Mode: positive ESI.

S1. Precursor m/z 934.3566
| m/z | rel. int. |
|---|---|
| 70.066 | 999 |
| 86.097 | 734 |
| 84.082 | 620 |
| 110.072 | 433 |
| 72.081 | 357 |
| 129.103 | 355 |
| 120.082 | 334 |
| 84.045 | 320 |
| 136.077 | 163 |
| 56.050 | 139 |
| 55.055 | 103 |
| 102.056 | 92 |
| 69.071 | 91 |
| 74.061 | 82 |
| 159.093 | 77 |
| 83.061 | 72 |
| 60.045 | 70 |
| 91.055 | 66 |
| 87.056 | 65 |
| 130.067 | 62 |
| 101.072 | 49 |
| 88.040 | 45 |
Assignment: By mass alone: 130.067 C9H8N+, 120.082 C8H10N+, 102.056 C4H8NO2+, 91.055 C7H7+, 87.056 C3H7N2O+, 86.097 C5H12N+, 84.082 C5H10N+, 84.045 C4H6NO+, 83.061 C4H7N2+, 74.061 C3H8NO+, 72.081 C4H10N+, 70.066 C4H8N+, 69.071 C5H9+, 60.045 C2H6NO+, 56.050 C3H6N+, 55.055 C4H7+. Possible markers: 120.082 (phenylalanine immonium), 86.097 (leucine or isoleucine immonium), 84.082 (lysine or pipecolate immonium). Formula: undetermined. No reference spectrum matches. Elutes at 300 s.

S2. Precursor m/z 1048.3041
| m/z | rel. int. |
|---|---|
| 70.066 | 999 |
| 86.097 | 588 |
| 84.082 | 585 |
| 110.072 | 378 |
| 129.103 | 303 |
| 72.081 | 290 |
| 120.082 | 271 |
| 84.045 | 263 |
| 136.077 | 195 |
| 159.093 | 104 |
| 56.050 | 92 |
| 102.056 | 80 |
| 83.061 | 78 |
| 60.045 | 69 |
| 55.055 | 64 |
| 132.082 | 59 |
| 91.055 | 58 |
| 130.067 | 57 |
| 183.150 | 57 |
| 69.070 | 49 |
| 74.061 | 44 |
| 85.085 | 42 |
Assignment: By mass alone: 132.082 C9H10N+, 130.067 C9H8N+, 120.082 C8H10N+, 102.056 C4H8NO2+, 91.055 C7H7+, 86.097 C5H12N+, 84.082 C5H10N+, 84.045 C4H6NO+, 83.061 C4H7N2+, 72.081 C4H10N+, 70.066 C4H8N+, 60.045 C2H6NO+, 56.050 C3H6N+, 55.055 C4H7+. Possible markers: 120.082 (phenylalanine immonium), 86.097 (leucine or isoleucine immonium), 84.082 (lysine or pipecolate immonium). Formula: undetermined. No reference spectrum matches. Elutes at 298 s.

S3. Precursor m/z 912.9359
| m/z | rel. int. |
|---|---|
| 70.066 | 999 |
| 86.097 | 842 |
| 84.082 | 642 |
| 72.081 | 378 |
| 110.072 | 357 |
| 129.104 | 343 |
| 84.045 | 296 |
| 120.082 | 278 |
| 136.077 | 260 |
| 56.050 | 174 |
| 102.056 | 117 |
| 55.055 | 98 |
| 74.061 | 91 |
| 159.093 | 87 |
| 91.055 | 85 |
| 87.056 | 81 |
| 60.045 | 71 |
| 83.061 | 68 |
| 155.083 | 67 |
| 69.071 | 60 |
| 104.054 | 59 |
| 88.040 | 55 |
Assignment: By mass alone: 120.082 C8H10N+, 102.056 C4H8NO2+, 91.055 C7H7+, 88.040 C3H6NO2+, 87.056 C3H7N2O+, 86.097 C5H12N+, 84.082 C5H10N+, 84.045 C4H6NO+, 83.061 C4H7N2+, 74.061 C3H8NO+, 72.081 C4H10N+, 70.066 C4H8N+, 69.071 C5H9+, 60.045 C2H6NO+, 56.050 C3H6N+, 55.055 C4H7+. Possible markers: 120.082 (phenylalanine immonium), 86.097 (leucine or isoleucine immonium), 84.082 (lysine or pipecolate immonium). Formula: undetermined. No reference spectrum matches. Elutes at 313 s.

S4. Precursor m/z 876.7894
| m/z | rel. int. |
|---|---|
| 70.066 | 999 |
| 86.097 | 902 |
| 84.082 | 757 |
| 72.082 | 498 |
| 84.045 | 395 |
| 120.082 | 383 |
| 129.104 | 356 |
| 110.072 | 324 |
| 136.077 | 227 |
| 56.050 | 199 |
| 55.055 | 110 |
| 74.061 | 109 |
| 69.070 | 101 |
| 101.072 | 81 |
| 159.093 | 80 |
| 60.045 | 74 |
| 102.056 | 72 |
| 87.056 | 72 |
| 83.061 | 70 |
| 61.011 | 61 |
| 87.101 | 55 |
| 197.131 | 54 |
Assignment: By mass alone: 120.082 C8H10N+, 102.056 C4H8NO2+, 101.072 C4H9N2O+, 87.056 C3H7N2O+, 86.097 C5H12N+, 84.082 C5H10N+, 84.045 C4H6NO+, 83.061 C4H7N2+, 74.061 C3H8NO+, 72.082 C4H10N+, 70.066 C4H8N+, 69.070 C5H9+, 60.045 C2H6NO+, 56.050 C3H6N+, 55.055 C4H7+. Possible markers: 120.082 (phenylalanine immonium), 86.097 (leucine or isoleucine immonium), 84.082 (lysine or pipecolate immonium). Formula: undetermined. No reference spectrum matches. Elutes at 304 s.

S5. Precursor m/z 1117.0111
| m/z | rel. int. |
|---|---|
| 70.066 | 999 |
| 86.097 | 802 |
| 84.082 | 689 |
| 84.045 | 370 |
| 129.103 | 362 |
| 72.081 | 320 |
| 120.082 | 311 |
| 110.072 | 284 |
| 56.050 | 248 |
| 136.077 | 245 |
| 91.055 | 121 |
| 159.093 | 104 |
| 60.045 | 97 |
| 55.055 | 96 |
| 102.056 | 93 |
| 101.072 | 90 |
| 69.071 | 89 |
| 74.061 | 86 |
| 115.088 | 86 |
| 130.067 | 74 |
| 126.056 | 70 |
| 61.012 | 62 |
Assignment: By mass alone: 130.067 C9H8N+, 120.082 C8H10N+, 115.088 C5H11N2O+, 102.056 C4H8NO2+, 101.072 C4H9N2O+, 91.055 C7H7+, 86.097 C5H12N+, 84.082 C5H10N+, 84.045 C4H6NO+, 74.061 C3H8NO+, 72.081 C4H10N+, 70.066 C4H8N+, 69.071 C5H9+, 60.045 C2H6NO+, 56.050 C3H6N+, 55.055 C4H7+. Possible markers: 120.082 (phenylalanine immonium), 86.097 (leucine or isoleucine immonium), 84.082 (lysine or pipecolate immonium). Formula: undetermined. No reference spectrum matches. Elutes at 315 s.

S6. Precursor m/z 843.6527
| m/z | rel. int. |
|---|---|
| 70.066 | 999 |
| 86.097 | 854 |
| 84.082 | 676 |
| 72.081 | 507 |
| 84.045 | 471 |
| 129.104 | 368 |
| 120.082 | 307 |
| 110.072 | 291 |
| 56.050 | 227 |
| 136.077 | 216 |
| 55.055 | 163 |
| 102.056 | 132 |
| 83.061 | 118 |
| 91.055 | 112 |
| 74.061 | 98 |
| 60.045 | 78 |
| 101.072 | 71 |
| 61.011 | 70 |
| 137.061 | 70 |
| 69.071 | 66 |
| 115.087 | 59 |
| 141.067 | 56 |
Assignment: By mass alone: 120.082 C8H10N+, 115.087 C5H11N2O+, 102.056 C4H8NO2+, 101.072 C4H9N2O+, 91.055 C7H7+, 86.097 C5H12N+, 84.082 C5H10N+, 84.045 C4H6NO+, 83.061 C4H7N2+, 74.061 C3H8NO+, 72.081 C4H10N+, 70.066 C4H8N+, 69.071 C5H9+, 60.045 C2H6NO+, 56.050 C3H6N+, 55.055 C4H7+. Possible markers: 120.082 (phenylalanine immonium), 86.097 (leucine or isoleucine immonium), 84.082 (lysine or pipecolate immonium). Formula: undetermined. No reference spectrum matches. Elutes at 306 s.

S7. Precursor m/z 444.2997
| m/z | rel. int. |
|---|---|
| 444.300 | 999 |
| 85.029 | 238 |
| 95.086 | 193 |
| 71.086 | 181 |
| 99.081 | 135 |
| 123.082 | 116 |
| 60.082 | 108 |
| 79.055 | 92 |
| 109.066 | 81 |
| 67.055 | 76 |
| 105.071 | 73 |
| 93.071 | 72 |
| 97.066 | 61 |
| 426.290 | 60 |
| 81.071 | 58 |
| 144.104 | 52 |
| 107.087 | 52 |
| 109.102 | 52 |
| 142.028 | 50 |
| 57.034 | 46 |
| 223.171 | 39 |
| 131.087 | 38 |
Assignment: Ion C23H42NO7+, likely [M+H]+ of C23H41NO7; structure open. Class: Fatty Acyls. Confidence 0.81. Elutes at 302 s.
Fragment ions: m/z 57.034 C3H5O+ | m/z 60.082 C3H10N+ | m/z 67.055 C5H7+ | m/z 71.086 C5H11+ | m/z 79.055 C6H7+ | m/z 81.071 C6H9+ | m/z 85.029 C4H5O2+ | m/z 93.071 C7H9+ | m/z 95.086 C7H11+ | m/z 97.066 C6H9O+ | m/z 99.081 C6H11O+ | m/z 105.071 C8H9+ | m/z 107.087 C8H11+ | m/z 109.066 C7H9O+ | m/z 109.102 C8H13+ | m/z 123.082 C8H11O+ | m/z 131.087 C10H11+ | m/z 144.104 C7H14NO2+ | m/z 223.171 C14H23O2+ | m/z 426.290 C23H40NO6+ loss of H2O | m/z 444.300 C23H42NO7+ precursor

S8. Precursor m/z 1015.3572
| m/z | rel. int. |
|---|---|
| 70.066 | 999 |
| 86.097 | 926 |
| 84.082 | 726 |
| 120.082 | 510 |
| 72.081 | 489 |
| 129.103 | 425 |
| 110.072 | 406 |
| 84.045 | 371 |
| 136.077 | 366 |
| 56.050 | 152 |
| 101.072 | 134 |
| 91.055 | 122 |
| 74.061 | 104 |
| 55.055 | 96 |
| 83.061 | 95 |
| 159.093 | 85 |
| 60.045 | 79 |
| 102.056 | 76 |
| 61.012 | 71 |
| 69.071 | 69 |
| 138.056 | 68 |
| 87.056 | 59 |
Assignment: By mass alone: 120.082 C8H10N+, 102.056 C4H8NO2+, 101.072 C4H9N2O+, 91.055 C7H7+, 87.056 C3H7N2O+, 86.097 C5H12N+, 84.082 C5H10N+, 84.045 C4H6NO+, 83.061 C4H7N2+, 74.061 C3H8NO+, 72.081 C4H10N+, 70.066 C4H8N+, 69.071 C5H9+, 60.045 C2H6NO+, 56.050 C3H6N+, 55.055 C4H7+. Possible markers: 120.082 (phenylalanine immonium), 86.097 (leucine or isoleucine immonium), 84.082 (lysine or pipecolate immonium). Formula: undetermined. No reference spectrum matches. Elutes at 309 s.

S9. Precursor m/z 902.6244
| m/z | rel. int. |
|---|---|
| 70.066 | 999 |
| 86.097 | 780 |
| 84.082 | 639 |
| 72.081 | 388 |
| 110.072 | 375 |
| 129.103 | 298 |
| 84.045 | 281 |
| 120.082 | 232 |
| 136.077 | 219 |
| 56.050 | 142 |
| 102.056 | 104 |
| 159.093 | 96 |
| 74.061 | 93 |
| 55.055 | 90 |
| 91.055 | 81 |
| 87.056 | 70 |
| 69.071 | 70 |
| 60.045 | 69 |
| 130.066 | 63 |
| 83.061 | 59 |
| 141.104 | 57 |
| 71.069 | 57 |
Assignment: By mass alone: 130.066 C9H8N+, 120.082 C8H10N+, 102.056 C4H8NO2+, 91.055 C7H7+, 87.056 C3H7N2O+, 86.097 C5H12N+, 84.082 C5H10N+, 84.045 C4H6NO+, 83.061 C4H7N2+, 74.061 C3H8NO+, 72.081 C4H10N+, 70.066 C4H8N+, 69.071 C5H9+, 60.045 C2H6NO+, 56.050 C3H6N+, 55.055 C4H7+. Possible markers: 120.082 (phenylalanine immonium), 86.097 (leucine or isoleucine immonium), 84.082 (lysine or pipecolate immonium). Formula: undetermined. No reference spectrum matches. Elutes at 302 s.

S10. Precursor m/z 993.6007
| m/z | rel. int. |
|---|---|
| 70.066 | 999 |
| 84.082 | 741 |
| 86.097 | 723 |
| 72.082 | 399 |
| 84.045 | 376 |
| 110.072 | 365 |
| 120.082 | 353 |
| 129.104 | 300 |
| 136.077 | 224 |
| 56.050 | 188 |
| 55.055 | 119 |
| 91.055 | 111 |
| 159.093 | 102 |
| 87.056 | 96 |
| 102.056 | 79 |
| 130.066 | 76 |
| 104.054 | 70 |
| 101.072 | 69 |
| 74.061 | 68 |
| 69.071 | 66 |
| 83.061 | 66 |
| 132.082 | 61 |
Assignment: By mass alone: 132.082 C9H10N+, 130.066 C9H8N+, 120.082 C8H10N+, 102.056 C4H8NO2+, 101.072 C4H9N2O+, 91.055 C7H7+, 87.056 C3H7N2O+, 86.097 C5H12N+, 84.082 C5H10N+, 84.045 C4H6NO+, 83.061 C4H7N2+, 74.061 C3H8NO+, 72.082 C4H10N+, 70.066 C4H8N+, 69.071 C5H9+, 56.050 C3H6N+, 55.055 C4H7+. Possible markers: 120.082 (phenylalanine immonium), 86.097 (leucine or isoleucine immonium), 84.082 (lysine or pipecolate immonium). Formula: undetermined. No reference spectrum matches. Elutes at 308 s.

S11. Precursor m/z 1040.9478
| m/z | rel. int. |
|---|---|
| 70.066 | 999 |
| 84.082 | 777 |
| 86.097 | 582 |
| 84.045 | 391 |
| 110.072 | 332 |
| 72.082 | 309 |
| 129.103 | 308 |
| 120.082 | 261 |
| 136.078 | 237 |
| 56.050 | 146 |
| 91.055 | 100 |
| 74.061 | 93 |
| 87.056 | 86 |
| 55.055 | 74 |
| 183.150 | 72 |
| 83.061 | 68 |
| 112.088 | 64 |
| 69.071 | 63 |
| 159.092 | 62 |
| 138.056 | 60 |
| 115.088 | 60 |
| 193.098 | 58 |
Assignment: By mass alone: 120.082 C8H10N+, 115.088 C5H11N2O+, 91.055 C7H7+, 87.056 C3H7N2O+, 86.097 C5H12N+, 84.082 C5H10N+, 84.045 C4H6NO+, 83.061 C4H7N2+, 74.061 C3H8NO+, 72.082 C4H10N+, 70.066 C4H8N+, 69.071 C5H9+, 56.050 C3H6N+, 55.055 C4H7+. Possible markers: 120.082 (phenylalanine immonium), 86.097 (leucine or isoleucine immonium), 84.082 (lysine or pipecolate immonium). Formula: undetermined. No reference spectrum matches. Elutes at 299 s.

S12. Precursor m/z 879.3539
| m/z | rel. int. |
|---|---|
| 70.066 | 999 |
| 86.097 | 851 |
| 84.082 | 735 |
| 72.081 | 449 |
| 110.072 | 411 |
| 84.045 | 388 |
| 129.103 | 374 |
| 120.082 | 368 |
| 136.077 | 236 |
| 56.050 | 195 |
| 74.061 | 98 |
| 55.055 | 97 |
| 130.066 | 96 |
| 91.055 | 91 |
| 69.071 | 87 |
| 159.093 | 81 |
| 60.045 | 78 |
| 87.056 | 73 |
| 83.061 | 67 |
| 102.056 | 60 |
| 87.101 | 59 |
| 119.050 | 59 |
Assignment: By mass alone: 130.066 C9H8N+, 120.082 C8H10N+, 102.056 C4H8NO2+, 91.055 C7H7+, 87.056 C3H7N2O+, 86.097 C5H12N+, 84.082 C5H10N+, 84.045 C4H6NO+, 83.061 C4H7N2+, 74.061 C3H8NO+, 72.081 C4H10N+, 70.066 C4H8N+, 69.071 C5H9+, 60.045 C2H6NO+, 56.050 C3H6N+, 55.055 C4H7+. Possible markers: 120.082 (phenylalanine immonium), 86.097 (leucine or isoleucine immonium), 84.082 (lysine or pipecolate immonium). Formula: undetermined. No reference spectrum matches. Elutes at 303 s.

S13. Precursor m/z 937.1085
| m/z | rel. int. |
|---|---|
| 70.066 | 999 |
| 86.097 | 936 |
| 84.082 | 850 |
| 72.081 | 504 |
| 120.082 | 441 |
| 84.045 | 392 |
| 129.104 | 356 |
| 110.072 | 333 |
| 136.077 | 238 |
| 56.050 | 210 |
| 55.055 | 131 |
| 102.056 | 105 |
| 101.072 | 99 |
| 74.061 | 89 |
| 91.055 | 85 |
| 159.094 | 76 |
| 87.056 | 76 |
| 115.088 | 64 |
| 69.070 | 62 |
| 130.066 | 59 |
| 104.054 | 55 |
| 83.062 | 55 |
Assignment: By mass alone: 130.066 C9H8N+, 120.082 C8H10N+, 115.088 C5H11N2O+, 102.056 C4H8NO2+, 101.072 C4H9N2O+, 91.055 C7H7+, 87.056 C3H7N2O+, 86.097 C5H12N+, 84.082 C5H10N+, 84.045 C4H6NO+, 83.062 C4H7N2+, 74.061 C3H8NO+, 72.081 C4H10N+, 70.066 C4H8N+, 69.070 C5H9+, 56.050 C3H6N+, 55.055 C4H7+. Possible markers: 120.082 (phenylalanine immonium), 86.097 (leucine or isoleucine immonium), 84.082 (lysine or pipecolate immonium). Formula: undetermined. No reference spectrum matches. Elutes at 306 s.

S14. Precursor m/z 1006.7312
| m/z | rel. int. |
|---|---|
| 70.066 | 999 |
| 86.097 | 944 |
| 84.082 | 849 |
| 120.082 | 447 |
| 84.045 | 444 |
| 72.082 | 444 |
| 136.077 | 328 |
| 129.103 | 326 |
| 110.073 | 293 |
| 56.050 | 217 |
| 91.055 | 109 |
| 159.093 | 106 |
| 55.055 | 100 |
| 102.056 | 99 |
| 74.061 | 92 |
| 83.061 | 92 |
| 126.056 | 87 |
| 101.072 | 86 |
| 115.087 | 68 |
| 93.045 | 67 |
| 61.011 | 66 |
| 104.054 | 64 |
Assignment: By mass alone: 120.082 C8H10N+, 115.087 C5H11N2O+, 102.056 C4H8NO2+, 101.072 C4H9N2O+, 91.055 C7H7+, 86.097 C5H12N+, 84.082 C5H10N+, 84.045 C4H6NO+, 83.061 C4H7N2+, 74.061 C3H8NO+, 72.082 C4H10N+, 70.066 C4H8N+, 56.050 C3H6N+, 55.055 C4H7+. Possible markers: 120.082 (phenylalanine immonium), 86.097 (leucine or isoleucine immonium), 84.082 (lysine or pipecolate immonium). Formula: undetermined. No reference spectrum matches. Elutes at 313 s.

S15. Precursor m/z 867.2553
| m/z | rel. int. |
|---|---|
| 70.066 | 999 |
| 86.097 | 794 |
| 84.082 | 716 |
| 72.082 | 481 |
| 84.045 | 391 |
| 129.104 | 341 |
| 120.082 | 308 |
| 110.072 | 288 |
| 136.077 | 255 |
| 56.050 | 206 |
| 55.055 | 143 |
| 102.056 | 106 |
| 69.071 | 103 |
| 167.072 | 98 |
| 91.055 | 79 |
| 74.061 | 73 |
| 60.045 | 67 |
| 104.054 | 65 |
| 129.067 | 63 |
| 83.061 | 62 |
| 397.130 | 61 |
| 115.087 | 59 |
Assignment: By mass alone: 120.082 C8H10N+, 115.087 C5H11N2O+, 102.056 C4H8NO2+, 91.055 C7H7+, 86.097 C5H12N+, 84.082 C5H10N+, 84.045 C4H6NO+, 83.061 C4H7N2+, 74.061 C3H8NO+, 72.082 C4H10N+, 70.066 C4H8N+, 69.071 C5H9+, 60.045 C2H6NO+, 56.050 C3H6N+, 55.055 C4H7+. Possible markers: 120.082 (phenylalanine immonium), 86.097 (leucine or isoleucine immonium), 84.082 (lysine or pipecolate immonium). Formula: undetermined. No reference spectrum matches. Elutes at 307 s.

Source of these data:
Sample origin: Mus musculus
MS platform: Q Exactive
Study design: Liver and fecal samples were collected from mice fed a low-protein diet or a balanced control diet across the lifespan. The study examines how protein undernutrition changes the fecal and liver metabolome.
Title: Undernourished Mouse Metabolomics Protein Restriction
